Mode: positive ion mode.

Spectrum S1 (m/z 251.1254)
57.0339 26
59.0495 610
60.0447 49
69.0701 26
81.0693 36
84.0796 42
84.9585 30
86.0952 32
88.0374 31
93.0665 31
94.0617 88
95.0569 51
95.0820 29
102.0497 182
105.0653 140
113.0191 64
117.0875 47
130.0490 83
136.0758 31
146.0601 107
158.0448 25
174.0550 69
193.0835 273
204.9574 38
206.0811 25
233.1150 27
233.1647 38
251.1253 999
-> Low-mass fragments fit 105.0653 C3H9N2O2+, 81.0693 C6H9+. Formula: undetermined. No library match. Elutes at 591 s.

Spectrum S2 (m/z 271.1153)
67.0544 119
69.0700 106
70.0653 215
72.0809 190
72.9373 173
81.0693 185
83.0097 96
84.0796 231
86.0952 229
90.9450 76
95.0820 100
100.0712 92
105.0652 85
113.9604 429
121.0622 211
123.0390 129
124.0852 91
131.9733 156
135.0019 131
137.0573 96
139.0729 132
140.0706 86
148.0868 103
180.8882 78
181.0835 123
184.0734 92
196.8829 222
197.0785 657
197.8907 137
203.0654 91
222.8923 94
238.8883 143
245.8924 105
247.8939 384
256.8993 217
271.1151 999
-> Losses from the precursor: C5H8O4 to 139.0729, C6H8O6 to 95.0820. Low-mass fragments fit 105.0652 C3H9N2O2+, 81.0693 C6H9+. Formula: undetermined. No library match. Elutes at 571 s.

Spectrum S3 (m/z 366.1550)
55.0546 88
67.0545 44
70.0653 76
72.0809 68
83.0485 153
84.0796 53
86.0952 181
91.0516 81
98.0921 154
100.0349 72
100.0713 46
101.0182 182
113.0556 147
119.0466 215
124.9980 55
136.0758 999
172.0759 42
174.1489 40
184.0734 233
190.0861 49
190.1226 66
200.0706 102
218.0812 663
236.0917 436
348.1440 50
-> Ion formula probably C18H24NO7+. Another ion of the same compound would help confirm this. Elutes at 574 s.

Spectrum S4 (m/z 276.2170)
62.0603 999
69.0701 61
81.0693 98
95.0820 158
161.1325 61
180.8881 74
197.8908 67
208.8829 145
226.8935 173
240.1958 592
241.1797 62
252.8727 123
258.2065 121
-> Ion formula C14H30NO4+; adduct and structure open. This scan alone may not settle the call. Elutes at 571 s.

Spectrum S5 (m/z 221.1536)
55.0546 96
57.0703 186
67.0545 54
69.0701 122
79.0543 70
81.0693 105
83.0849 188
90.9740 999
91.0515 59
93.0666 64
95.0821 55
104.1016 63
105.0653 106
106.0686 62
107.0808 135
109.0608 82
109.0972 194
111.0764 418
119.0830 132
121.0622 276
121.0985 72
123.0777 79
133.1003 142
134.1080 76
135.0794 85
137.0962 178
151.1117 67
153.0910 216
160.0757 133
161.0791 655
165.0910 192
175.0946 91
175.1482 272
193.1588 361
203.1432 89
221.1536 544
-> Losses from the precursor: C4H8 to 165.0910, C5H8 to 153.0910. Ion formula probably C14H21O2+. This spectrum alone may not be enough to confirm it. Some main peaks are unassigned, so the spectrum may be mixed. Elutes at 577 s.

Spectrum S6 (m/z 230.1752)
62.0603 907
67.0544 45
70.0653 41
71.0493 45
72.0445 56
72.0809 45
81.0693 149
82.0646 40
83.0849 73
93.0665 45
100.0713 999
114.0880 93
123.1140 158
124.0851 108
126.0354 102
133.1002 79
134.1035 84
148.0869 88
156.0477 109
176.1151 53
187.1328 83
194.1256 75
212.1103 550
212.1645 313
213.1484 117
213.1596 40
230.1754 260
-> Ion formula probably C12H24NO3+. This spectrum alone may not be enough to confirm it. Elutes at 586 s.

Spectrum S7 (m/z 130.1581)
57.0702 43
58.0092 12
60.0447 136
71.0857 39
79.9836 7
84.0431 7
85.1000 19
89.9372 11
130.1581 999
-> Losses from the precursor: C2H7N to 85.1000. Ion formula C8H20N+; adduct and structure open. Elutes at 585 s.

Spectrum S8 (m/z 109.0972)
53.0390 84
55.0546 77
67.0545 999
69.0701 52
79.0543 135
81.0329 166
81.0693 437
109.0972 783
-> Formula: undetermined. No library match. Elutes at 586 s.

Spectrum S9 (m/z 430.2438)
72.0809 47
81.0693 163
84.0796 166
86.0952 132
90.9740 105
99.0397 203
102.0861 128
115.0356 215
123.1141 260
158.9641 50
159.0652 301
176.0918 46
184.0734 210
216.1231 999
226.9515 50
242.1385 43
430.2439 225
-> Ion formula probably C21H36NO8+. Another ion of the same compound would help confirm this. Elutes at 581 s.

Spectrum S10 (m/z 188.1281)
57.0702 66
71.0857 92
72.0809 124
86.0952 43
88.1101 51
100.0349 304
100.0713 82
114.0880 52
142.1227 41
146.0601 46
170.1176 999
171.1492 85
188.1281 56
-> Losses from the precursor: H2O to 170.1176. Ion formula C9H18NO3+; adduct and structure open. Another ion of the same compound would help confirm this. Elutes at 587 s.

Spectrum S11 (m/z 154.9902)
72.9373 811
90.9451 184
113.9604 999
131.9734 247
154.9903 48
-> Likely inorganic or metal-containing ion. Estimated probability 0.80. Elutes at 587 s.

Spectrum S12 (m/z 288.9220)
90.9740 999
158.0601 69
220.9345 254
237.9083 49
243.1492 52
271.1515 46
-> Likely inorganic or metal-containing ion. Estimated probability 0.80. Elutes at 571 s.

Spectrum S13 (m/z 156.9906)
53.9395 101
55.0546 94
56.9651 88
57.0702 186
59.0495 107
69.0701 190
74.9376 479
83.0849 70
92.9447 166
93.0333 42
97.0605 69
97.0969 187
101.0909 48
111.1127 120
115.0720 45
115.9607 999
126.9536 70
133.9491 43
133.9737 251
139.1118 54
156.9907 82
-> Likely inorganic or metal-containing ion. Estimated probability 0.80. Elutes at 580 s.

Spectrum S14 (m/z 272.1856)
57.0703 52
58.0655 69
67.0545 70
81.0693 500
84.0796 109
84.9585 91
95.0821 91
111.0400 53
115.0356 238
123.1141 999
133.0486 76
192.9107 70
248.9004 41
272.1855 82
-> Ion formula probably C14H26NO4+. This spectrum alone may not be enough to confirm it. Some main peaks are unassigned, so the spectrum may be mixed. Elutes at 586 s.

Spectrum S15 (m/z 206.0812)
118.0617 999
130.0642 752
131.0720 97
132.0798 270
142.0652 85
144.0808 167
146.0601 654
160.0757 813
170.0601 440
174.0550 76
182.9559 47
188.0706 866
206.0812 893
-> Losses from the precursor: 2 H2O to 170.0601, CH2O2 to 160.0757, C2H4O2 to 146.0601, C2H2O3 to 132.0798. Ion formula C11H12NO3+; adduct and structure open. This scan alone may not settle the call. Elutes at 581 s.

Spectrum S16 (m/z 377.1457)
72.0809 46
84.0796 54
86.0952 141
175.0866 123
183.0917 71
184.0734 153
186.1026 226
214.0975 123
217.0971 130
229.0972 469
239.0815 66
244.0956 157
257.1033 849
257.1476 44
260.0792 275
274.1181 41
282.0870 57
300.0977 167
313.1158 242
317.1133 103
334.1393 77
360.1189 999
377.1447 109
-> Ion formula C17H21N4O6+; adduct and structure open. Elutes at 591 s.

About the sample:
Source: Caenorhabditis elegans
Acquired on: Q Exactive HF
Material: worm body (endo-metabolome)
Genotype: cest-33 mutant
Method: positive ion mode
Data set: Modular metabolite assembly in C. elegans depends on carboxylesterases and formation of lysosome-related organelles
